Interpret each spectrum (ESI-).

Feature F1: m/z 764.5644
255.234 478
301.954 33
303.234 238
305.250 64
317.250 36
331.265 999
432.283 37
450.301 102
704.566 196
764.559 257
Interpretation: Likely the lipid PC O-36:5 (C44H80NO7P, [M-H]-). It comes off at 705 s. CE 25.
Assigned peaks: 255.234 C16H31O2- | 303.234 C20H31O2- | 305.250 C20H33O2- | 331.265 C22H35O2- | 450.301 C22H45NO6P- | 764.559 C44H79NO7P- precursor

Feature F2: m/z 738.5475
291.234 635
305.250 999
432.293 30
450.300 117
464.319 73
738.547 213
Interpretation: C42H77NO7P-; most likely C42H78NO7P as [M-H]-. No structure assigned. Likely class: Glycerophospholipids. It comes off at 705 s. CE 25.
Assigned peaks: 291.234 C19H31O2- | 305.250 C20H33O2- | 450.300 C22H45NO6P- | 738.547 C42H77NO7P- precursor

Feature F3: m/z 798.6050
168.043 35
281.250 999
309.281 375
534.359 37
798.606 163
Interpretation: C45H85NO8P-; most likely C45H86NO8P as [M-H]-. No structure assigned. Likely class: Glycerophospholipids. It comes off at 706 s. CE 25.
Assigned peaks: 281.250 C18H33O2- | 309.281 C20H37O2- | 798.606 C45H85NO8P- precursor
Structure candidates for C45H86NO8P [M-H]-, most likely first: CCCCCCC=CCCCCCCCCCCCC(=O)OC(COC(=O)CCCCCCCCCC=CCCCCCC)COP(=O)(O)OCCN(C)C (0.07) | Pe-nme2(20:1(11Z)/18:1(11Z)), CCCCCCC=CCCCCCCCCCC(=O)OC(COC(=O)CCCCCCCCCC=CCCCCCCCC)COP(=O)(O)OCCN(C)C (0.05) | not listed (0.88)

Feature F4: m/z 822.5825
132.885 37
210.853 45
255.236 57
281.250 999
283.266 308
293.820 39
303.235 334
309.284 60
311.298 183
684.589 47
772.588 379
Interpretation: Best ion formula, uncertain: C44H86ClNO8P-. Another ion of the same compound would help confirm this. It comes off at 706 s. CE 25.
Assigned peaks: 281.250 C18H33O2- | 283.266 C18H35O2- | 303.235 C20H31O2-

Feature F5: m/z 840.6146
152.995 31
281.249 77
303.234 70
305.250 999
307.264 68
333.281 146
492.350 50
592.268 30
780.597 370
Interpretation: A weak lead: PC O-38:4, C46H86NO7P, [M+HCOO]-. It comes off at 707 s. CE 25.
Assigned peaks: 281.249 C18H33O2- | 303.234 C20H31O2- | 305.250 C20H33O2- | 307.264 C20H35O2- | 333.281 C22H37O2-

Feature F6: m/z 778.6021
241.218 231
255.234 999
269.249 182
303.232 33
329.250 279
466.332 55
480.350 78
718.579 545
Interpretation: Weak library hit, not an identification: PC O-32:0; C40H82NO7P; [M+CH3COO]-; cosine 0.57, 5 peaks. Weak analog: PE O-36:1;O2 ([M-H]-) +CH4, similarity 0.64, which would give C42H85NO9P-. It comes off at 708 s. CE 25.

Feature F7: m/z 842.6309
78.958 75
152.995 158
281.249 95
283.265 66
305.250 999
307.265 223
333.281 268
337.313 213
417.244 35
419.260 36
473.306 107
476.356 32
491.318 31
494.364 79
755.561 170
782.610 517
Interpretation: A weak lead: PC O-38:3, C46H88NO7P, [M+HCOO]-. It comes off at 708 s. CE 25.
Assigned peaks: 152.995 C3H6O5P- | 281.249 C18H33O2- | 283.265 C18H35O2- | 305.250 C20H33O2- | 307.265 C20H35O2- | 333.281 C22H37O2- | 337.313 C22H41O2- | 473.306 C25H46O6P- | 494.364 C25H53NO6P- | 755.561 C43H80O8P- loss of C4H9NO | 782.610 C45H85NO7P- loss of C2H4O2

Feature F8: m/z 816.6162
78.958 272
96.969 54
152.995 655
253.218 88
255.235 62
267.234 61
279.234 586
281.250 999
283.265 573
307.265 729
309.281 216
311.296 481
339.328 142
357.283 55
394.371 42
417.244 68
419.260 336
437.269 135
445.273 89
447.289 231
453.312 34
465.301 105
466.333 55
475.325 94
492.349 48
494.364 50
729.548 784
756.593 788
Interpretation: Best ion formula, uncertain: C45H87NO9P-. It comes off at 708 s. CE 25.
Assigned peaks: 152.995 C3H6O5P- | 253.218 C16H29O2- | 267.234 C17H31O2- | 279.234 C18H31O2- | 281.250 C18H33O2- | 283.265 C18H35O2- | 307.265 C20H35O2- | 309.281 C20H37O2- | 311.296 C20H39O2- | 339.328 C22H43O2- | 394.371 C25H48NO2- | 417.244 C28H33O3- | 419.260 C28H35O3- | 437.269 C21H42O7P- | 445.273 C23H42O6P- | 447.289 C23H44O6P- | 465.301 C23H46O7P- | 466.333 C23H49NO6P- | 492.349 C25H51NO6P- | 494.364 C25H53NO6P- | 729.548 C41H78O8P- loss of C4H9NO | 756.593 C43H83NO7P- loss of C2H4O2

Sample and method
Species: Homo sapiens
Instrument: ABI Sciex 6600 TripleTOF
Study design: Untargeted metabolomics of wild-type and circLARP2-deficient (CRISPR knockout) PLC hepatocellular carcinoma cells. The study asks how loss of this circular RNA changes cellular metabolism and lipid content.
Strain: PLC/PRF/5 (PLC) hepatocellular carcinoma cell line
Material: Cultured cells
Genotype: circLARP2 knockout
This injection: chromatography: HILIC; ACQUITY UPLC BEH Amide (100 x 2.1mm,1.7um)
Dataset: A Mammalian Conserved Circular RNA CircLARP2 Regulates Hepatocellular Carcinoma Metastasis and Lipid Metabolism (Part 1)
